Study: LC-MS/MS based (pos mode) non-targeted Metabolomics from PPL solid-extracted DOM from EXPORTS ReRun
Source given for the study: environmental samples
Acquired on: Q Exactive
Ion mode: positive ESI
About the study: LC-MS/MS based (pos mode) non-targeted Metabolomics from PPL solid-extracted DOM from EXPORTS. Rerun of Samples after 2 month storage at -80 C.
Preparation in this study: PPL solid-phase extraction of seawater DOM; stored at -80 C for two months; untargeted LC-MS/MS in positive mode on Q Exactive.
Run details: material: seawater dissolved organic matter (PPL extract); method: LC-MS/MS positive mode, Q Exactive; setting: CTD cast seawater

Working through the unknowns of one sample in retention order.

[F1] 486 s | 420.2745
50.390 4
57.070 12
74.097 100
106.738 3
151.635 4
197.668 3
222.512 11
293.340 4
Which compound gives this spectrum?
Tentative composition C24H38NO5+.
Fragment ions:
- 74.097 C4H12N+
- 57.070 C4H9+
Chance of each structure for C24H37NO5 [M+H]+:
- CCOC(Cc1ccc(OC(C)C(=O)N(CC(C)C)C2CCCCC2)cc1)C(=O)O 0.10
- something else 0.90

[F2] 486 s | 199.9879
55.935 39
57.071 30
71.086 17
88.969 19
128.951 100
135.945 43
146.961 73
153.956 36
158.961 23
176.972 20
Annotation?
Reads as inorganic or metal-containing ion.

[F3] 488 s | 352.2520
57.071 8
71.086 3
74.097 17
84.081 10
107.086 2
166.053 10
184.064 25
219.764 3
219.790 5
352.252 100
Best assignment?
Ion formula C17H38NO4S+; adduct and structure open.
Fragment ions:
- 352.252 C17H38NO4S+ (precursor)
- 184.064 C5H14NO4S+ loss of C12H24
- 166.053 C5H12NO3S+ loss of C12H26O
- 107.086 C8H11+
- 84.081 C5H10N+
- 74.097 C4H12N+
- 71.086 C5H11+
- 57.071 C4H9+
Chance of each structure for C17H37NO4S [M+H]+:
- dodecyl-(2-hydroxy-3-sulfopropyl)-dimethylazanium, CCCCCCCCCCCC[N+](C)(C)CC(O)CS(=O)(=O)[O-] 0.30
- something else 0.70

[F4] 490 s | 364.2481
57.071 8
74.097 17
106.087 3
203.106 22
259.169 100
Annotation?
Likely formula C21H33NO4 ([M+H]+, ion C21H34NO4+).
Fragment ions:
- 259.169 C17H23O2+ loss of C4H11NO2
- 203.106 C13H15O2+ loss of C8H19NO2
- 74.097 C4H12N+
- 57.071 C4H9+
Chance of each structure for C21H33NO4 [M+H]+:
- CC(C)(C)c1cc(C=CC(=O)N(CCO)CCO)cc(C(C)(C)C)c1O (in silico) 0.21
- something else 0.79

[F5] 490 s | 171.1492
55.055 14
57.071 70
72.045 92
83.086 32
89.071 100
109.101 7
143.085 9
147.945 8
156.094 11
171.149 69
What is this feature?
Likely formula C9H18N2O ([M+H]+, ion C9H19N2O+).
Fragment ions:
- 171.149 C9H19N2O+ (precursor)
- 109.101 C8H13+ loss of CH6N2O
- 89.071 C3H9N2O+ loss of C6H10
- 83.086 C6H11+ loss of C3H8N2O
- 72.045 C3H6NO+ loss of C6H13N
- 57.071 C4H9+ loss of C5H10N2O
- 55.055 C4H7+ loss of C5H12N2O
Chance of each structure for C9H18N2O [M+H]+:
- 3-Cyclohexyl-1,1-dimethylurea, CN(C)C(=O)NC1CCCCC1 0.48
- something else 0.52

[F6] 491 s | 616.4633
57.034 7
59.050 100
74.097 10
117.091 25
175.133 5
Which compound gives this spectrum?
Likely PPG (10), CC(O)COC(C)COC(C)COC(C)COC(C)COC(C)COC(C)COC(C)COC(C)COC(C)CO (C30H62O11, [M+NH4]+). Class: Organooxygen compounds.
Fragment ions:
- 175.133 C9H19O3+
- 117.091 C6H13O2+
- 59.050 C3H7O+
- 57.034 C3H5O+
Chance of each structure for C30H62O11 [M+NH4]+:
- PPG (10), CC(O)COC(C)COC(C)COC(C)COC(C)COC(C)COC(C)COC(C)COC(C)COC(C)CO 0.81
- CC(O)COC(C)COC(C)COC(C)COC(C)COCC(C)OCC(C)OCC(C)OCC(C)OCC(C)O 0.06
- something else 0.13

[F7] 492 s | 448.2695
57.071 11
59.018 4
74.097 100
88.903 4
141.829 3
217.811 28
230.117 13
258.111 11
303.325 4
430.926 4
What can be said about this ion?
By mass alone: 74.097 C4H12N+. Formula candidates: C25H38NO6+ (38% of fragment height).

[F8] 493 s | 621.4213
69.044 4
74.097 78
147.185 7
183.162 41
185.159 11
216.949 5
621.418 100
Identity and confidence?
By mass alone: 74.097 C4H12N+, 69.044 C3H5N2+.

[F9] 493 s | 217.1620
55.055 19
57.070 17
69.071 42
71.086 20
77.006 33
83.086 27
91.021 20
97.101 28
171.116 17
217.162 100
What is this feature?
Tentative composition C12H25OS+.
Fragment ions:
- 217.162 C12H25OS+ (precursor)
- 97.101 C7H13+ loss of C5H12OS
- 91.021 C3H7OS+ loss of C9H18
- 83.086 C6H11+ loss of C6H14OS
- 77.006 C2H5OS+ loss of C10H20
- 71.086 C5H11+ loss of C7H14OS
- 69.071 C5H9+ loss of C7H16OS
- 57.070 C4H9+ loss of C8H16OS
- 55.055 C4H7+ loss of C8H18OS

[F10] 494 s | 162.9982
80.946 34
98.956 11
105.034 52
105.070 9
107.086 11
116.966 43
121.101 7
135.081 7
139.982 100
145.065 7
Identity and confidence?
Reads as inorganic or metal-containing ion. This scan alone may not settle the call.

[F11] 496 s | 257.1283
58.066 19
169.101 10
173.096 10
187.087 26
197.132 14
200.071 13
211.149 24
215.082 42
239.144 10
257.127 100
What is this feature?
Mass differences fit C3H6 to 215.082. By mass alone: 169.101 C13H13+.

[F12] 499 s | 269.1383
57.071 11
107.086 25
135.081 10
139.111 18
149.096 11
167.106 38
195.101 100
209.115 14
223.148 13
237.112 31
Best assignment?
Likely formula C14H20O5 ([M+H]+, ion C14H21O5+).
Fragment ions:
- 237.112 C13H17O4+ loss of CH4O
- 195.101 C11H15O3+ loss of C3H6O2
- 167.106 C10H15O2+ loss of C4H6O3
- 149.096 C10H13O+ loss of C4H8O4
- 135.081 C9H11O+ loss of C5H10O4
- 107.086 C8H11+ loss of C6H10O5
- 57.071 C4H9+
Chance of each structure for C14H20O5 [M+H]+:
- COC(=O)CCc1oc(CCC(=O)OC)c(C)c1C 0.16
- COC(=O)CC1C2(C)CCCC1(C(=O)OC)CC2=O 0.06
- something else 0.78

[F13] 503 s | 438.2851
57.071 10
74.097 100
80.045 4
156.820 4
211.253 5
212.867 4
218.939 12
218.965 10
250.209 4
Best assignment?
Tentative composition C24H40NO6+.
Fragment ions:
- 74.097 C4H12N+
- 57.071 C4H9+

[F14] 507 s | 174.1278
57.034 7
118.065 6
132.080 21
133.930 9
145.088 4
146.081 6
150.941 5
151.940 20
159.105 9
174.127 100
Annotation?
Likely 2,2,4-Trimethyl-1,2-dihydroquinoline, CC1=CC(C)(C)Nc2ccccc21 (C12H15N, [M+H]+).

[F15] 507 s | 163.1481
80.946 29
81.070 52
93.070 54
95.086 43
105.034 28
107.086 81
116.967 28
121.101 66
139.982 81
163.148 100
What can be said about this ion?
Ion formula C12H19+; adduct and structure open.
Fragment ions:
- 163.148 C12H19+ (precursor)
- 121.101 C9H13+ loss of C3H6
- 107.086 C8H11+ loss of C4H8
- 95.086 C7H11+ loss of C5H8
- 93.070 C7H9+ loss of C5H10
- 81.070 C6H9+ loss of C6H10

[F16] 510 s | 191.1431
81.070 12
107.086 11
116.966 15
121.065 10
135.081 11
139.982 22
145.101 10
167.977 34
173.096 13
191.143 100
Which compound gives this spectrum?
Ion formula C13H19O+; adduct and structure open.

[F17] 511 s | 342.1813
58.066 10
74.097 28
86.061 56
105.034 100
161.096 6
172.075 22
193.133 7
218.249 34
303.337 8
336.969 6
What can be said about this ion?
By mass alone: 161.096 C11H13O+, 86.061 C4H8NO+, 74.097 C4H12N+.

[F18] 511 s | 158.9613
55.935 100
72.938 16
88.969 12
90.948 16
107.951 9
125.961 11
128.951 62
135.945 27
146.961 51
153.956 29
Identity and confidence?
Reads as inorganic or metal-containing ion.

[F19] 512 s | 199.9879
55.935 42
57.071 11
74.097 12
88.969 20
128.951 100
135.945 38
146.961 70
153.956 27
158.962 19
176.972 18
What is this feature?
Reads as inorganic or metal-containing ion.

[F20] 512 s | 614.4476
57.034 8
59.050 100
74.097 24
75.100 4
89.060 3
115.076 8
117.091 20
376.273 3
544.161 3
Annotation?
Tentative composition C30H64NO11+. Class: Organooxygen compounds.
Fragment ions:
- 117.091 C6H13O2+
- 115.076 C6H11O2+
- 59.050 C3H7O+
- 57.034 C3H5O+

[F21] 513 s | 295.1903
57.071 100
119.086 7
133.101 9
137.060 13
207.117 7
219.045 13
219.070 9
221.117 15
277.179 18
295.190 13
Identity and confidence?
Tentatively CC(C)(C)C1=CC(O)(CCC(=O)O)C=C(C(C)(C)C)C1=O or a related isomer (C17H26O4, [M+H]+).
Fragment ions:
- 295.190 C17H27O4+ (precursor)
- 207.117 C16H15+ loss of CH12O4
- 137.060 C8H9O2+ loss of C9H18O2
- 133.101 C10H13+ loss of C7H14O4
- 119.086 C9H11+ loss of C8H16O4
- 57.071 C4H9+
Chance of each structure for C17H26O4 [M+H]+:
- CC(C)(C)C1=CC(O)(CCC(=O)O)C=C(C(C)(C)C)C1=O 0.24
- something else 0.76

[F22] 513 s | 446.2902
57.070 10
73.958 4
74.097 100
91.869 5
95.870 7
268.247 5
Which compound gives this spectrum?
Tentative composition C26H40NO5+.
Fragment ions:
- 74.097 C4H12N+
- 57.070 C4H9+

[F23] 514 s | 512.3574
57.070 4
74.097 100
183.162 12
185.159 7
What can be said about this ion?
By mass alone: 74.097 C4H12N+. Formula candidates: C28H50NO7+ (53% of fragment height).

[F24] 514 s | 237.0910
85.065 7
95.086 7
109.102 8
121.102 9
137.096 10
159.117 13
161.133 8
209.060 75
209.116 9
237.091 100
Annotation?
Likely formula C16H12O2 ([M+H]+, ion C16H13O2+).
Fragment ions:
- 237.091 C16H13O2+ (precursor)
- 209.060 C14H9O2+ loss of C2H4
Chance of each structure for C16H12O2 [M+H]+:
- 2-Ethylanthraquinone, CCc1ccc2c(c1)C(=O)c1ccccc1C2=O 0.09
- 1-prop-2-enylxanthen-9-one, C=CCc1cccc2oc3ccccc3c(=O)c12 0.05
- something else 0.86

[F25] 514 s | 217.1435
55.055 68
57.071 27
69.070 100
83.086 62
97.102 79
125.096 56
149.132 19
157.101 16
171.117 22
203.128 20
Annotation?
Tentatively 10-Methoxy-10-oxodecanoic acid, COC(=O)CCCCCCCCC(=O)O or a related isomer (C11H20O4, [M+H]+).
Fragment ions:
- 203.128 C10H19O4+ loss of CH2
- 125.096 C8H13O+ loss of C3H8O3
- 97.102 C7H13+ loss of C4H8O4
- 83.086 C6H11+ loss of C5H10O4
- 69.070 C5H9+ loss of C6H12O4
- 57.071 C4H9+ loss of C7H12O4
- 55.055 C4H7+ loss of C7H14O4
Chance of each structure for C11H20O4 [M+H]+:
- Dimethyl azelate, COC(=O)CCCCCCCC(=O)OC 0.16
- azelaic acid monoethyl ester, CCOC(=O)CCCCCCCC(=O)O 0.07
- 10-Methoxy-10-oxodecanoic acid, COC(=O)CCCCCCCCC(=O)O 0.06
- something else 0.71

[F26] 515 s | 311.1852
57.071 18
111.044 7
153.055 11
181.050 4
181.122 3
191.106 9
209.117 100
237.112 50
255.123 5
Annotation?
Likely formula C17H26O5 ([M+H]+, ion C17H27O5+).
Fragment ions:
- 255.123 C13H19O5+ loss of C4H8
- 237.112 C13H17O4+ loss of C4H10O
- 209.117 C12H17O3+ loss of C5H10O2
- 181.050 C9H9O4+ loss of C8H18O
- 153.055 C8H9O3+ loss of C9H18O2
- 111.044 C6H7O2+
- 57.071 C4H9+

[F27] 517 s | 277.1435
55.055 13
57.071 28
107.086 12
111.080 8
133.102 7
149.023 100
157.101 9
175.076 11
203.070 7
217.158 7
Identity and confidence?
Likely formula C16H20O4 ([M+H]+, ion C16H21O4+). Class: Benzene and substituted derivatives.
Fragment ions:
- 203.070 C12H11O3+ loss of C4H10O
- 175.076 C11H11O2+ loss of C5H10O2
- 157.101 C12H13+ loss of C4H8O4
- 149.023 C8H5O3+ loss of C8H16O
- 133.102 C10H13+ loss of C6H8O4
- 111.080 C7H11O+ loss of C9H10O3
- 107.086 C8H11+ loss of C8H10O4
- 57.071 C4H9+
- 55.055 C4H7+

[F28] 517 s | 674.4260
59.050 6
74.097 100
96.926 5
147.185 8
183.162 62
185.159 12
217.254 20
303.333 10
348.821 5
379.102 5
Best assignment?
By mass alone: 74.097 C4H12N+, 59.050 C3H7O+. Formula candidates: C38H60NO9+ (41% of fragment height).

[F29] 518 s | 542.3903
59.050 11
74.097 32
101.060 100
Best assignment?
Tentative composition C26H56NO10+. The call may need more than this one scan.
Fragment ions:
- 101.060 C5H9O2+
- 59.050 C3H7O+

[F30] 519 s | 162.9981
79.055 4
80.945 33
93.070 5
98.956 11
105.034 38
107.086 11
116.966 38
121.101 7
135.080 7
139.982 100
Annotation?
Reads as inorganic or metal-containing ion. This scan alone may not settle the call.
